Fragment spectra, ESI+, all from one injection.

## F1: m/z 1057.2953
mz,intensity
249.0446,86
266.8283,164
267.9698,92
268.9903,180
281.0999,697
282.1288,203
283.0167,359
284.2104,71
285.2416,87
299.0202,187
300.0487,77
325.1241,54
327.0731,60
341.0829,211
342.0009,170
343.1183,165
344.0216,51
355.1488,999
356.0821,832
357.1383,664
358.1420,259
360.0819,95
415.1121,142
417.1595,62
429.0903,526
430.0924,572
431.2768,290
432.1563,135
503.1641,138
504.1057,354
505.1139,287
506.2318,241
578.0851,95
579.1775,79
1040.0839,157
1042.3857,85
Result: Likely siloxane background ion. A better scan would help confirm this. Elutes at 25.3 min.

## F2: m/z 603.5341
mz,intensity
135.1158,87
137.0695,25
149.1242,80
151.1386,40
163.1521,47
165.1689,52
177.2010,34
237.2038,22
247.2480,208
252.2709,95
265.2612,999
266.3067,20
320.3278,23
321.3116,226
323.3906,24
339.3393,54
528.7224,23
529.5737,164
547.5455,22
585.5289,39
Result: Best ion formula, uncertain: C39H71O4+. Much of the strong signal is not assigned to this ion. Elutes at 25.5 min.

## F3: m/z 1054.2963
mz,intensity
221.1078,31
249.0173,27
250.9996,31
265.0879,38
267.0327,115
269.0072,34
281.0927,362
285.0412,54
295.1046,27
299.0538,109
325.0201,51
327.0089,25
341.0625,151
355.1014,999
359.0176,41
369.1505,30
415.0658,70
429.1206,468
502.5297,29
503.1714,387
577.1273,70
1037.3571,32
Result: Likely siloxane background ion. A better scan would help confirm this. Elutes at 25.2 min.

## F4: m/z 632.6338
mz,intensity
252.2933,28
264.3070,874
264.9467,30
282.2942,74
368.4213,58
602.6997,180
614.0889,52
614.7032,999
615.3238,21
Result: Likely inorganic or metal-containing ion. Elutes at 25.5 min.

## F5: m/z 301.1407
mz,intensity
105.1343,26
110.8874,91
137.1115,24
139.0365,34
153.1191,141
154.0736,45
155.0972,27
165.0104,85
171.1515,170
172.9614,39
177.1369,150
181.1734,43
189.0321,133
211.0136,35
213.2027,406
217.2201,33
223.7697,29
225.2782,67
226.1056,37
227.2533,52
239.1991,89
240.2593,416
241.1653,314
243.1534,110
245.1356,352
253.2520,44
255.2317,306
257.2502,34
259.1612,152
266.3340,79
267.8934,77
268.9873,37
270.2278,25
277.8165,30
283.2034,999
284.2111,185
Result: Best ion formula, uncertain: C16H22NaO4+. A better scan would help confirm this. Much of the strong signal is not assigned to this ion. Elutes at 25.2 min.

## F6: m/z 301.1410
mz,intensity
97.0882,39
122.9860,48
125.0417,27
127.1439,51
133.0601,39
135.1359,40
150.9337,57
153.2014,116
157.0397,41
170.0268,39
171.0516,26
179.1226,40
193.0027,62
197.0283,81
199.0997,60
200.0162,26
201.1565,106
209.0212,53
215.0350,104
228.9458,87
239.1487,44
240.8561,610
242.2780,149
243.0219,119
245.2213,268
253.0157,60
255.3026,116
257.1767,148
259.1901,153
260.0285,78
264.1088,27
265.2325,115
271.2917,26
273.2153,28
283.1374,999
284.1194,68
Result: Best ion formula, uncertain: C16H22NaO4+. A better scan would help confirm this. Much of the strong signal is not assigned to this ion. Elutes at 25.4 min.

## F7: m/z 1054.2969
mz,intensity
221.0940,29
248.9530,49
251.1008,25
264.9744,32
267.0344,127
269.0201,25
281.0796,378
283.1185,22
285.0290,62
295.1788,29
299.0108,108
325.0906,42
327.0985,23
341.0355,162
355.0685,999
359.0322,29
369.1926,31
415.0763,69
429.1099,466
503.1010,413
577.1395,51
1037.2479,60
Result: Likely siloxane background ion. A better scan would help confirm this. Elutes at 25.3 min.

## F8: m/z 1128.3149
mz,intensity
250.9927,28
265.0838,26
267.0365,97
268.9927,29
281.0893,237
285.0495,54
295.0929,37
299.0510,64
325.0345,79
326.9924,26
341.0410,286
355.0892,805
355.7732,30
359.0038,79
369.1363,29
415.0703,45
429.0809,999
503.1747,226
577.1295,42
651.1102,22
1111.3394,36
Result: Likely siloxane background ion. A better scan would help confirm this. Elutes at 25.6 min.

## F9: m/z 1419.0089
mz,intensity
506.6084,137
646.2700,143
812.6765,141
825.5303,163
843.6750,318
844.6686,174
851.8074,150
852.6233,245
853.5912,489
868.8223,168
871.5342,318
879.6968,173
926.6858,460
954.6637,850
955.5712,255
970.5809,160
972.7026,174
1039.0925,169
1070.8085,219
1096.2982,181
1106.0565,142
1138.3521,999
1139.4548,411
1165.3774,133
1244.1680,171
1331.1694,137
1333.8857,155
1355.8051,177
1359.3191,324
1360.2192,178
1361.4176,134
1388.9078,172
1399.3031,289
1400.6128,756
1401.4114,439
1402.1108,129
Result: Best ion formula, uncertain: C77H146NO17P2+. This ion alone may not settle the call. Elutes at 25.1 min.

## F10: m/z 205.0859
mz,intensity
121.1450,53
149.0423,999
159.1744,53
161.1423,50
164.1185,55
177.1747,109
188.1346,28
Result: Best ion formula, uncertain: C12H13O3+. A better scan would help confirm this. Much of the strong signal is not assigned to this ion. Elutes at 25.5 min.

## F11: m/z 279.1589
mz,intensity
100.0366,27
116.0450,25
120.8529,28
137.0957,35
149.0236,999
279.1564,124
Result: Ion C16H23O4+, likely [M+H]+ of C16H22O4; structure open. Elutes at 25.4 min.
Ranked candidates for C16H22O4 [M+H]+: 0.32 Dibutyl phthalate, CCCCOC(=O)c1ccccc1C(=O)OCCCC | 0.11 Diisobutyl phthalate, CC(C)COC(=O)c1ccccc1C(=O)OCC(C)C | 0.07 Octyl hydrogen phthalate, CCCCCCCCOC(=O)c1ccccc1C(=O)O | 0.03 Butyl isobutyl phthalate, CCCCOC(=O)c1ccccc1C(=O)OCC(C)C | 0.47 other

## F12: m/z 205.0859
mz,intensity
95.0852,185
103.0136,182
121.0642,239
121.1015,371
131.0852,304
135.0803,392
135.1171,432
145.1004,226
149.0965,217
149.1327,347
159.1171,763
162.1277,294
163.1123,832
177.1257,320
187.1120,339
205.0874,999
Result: Precursor loses C2H2O3 to 131.0852. Best ion formula, uncertain: C12H13O3+. A better scan would help confirm this. Elutes at 25.5 min.

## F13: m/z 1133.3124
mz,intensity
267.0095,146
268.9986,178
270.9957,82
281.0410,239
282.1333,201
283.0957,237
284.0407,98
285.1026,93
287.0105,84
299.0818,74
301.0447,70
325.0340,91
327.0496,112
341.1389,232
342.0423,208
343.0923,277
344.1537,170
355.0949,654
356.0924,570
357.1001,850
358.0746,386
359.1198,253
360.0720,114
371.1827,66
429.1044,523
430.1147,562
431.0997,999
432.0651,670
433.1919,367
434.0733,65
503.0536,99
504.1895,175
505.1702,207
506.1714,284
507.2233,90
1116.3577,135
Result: Likely siloxane background ion. A better scan would help confirm this. Elutes at 25.6 min.

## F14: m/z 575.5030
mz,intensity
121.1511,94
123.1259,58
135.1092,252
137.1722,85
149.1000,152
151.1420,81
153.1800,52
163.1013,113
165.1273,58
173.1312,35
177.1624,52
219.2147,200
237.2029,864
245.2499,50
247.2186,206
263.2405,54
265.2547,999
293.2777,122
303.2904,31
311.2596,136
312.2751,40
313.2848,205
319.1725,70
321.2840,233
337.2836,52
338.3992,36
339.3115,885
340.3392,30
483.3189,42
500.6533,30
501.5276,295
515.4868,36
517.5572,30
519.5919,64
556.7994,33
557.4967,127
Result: Fragments: 311.2596 C19H35O3+, 165.1273 C11H17O+. Best ion formula, uncertain: C37H67O4+. Much of the strong signal is not assigned to this ion. Elutes at 25.3 min.

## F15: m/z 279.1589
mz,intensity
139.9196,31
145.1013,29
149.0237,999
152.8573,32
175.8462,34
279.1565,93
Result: Ion C16H23O4+, likely [M+H]+ of C16H22O4; structure open. Elutes at 25.6 min.
Ranked candidates for C16H22O4 [M+H]+: 0.30 Dibutyl phthalate, CCCCOC(=O)c1ccccc1C(=O)OCCCC | 0.08 Diisobutyl phthalate, CC(C)COC(=O)c1ccccc1C(=O)OCC(C)C | 0.07 Octyl hydrogen phthalate, CCCCCCCCOC(=O)c1ccccc1C(=O)O | 0.03 2-Methyl butyl propyl phthalate, CCCOC(=O)c1ccccc1C(=O)OCC(C)CC | 0.52 other

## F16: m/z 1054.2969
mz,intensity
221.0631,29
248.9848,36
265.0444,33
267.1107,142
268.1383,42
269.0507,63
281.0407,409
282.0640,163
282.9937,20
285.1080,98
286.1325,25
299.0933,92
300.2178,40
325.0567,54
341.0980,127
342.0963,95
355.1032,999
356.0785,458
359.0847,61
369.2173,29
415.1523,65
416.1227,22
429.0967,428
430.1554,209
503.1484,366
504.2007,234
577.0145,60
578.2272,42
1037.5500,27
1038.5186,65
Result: Likely siloxane background ion. A better scan would help confirm this. Elutes at 25.3 min.

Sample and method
Organism: Homo sapiens
Instrument: LTQ Orbitrap Velos
Preparation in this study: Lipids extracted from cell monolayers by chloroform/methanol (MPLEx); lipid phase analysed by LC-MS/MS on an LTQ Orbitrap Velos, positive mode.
Material: hepatocarcinoma cell line cells
Extract: chloroform/methanol lipid phase (MPLEx)
Method: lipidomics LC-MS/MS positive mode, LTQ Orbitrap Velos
Treatment: mock infection (no virus)
Time: 48 h
Data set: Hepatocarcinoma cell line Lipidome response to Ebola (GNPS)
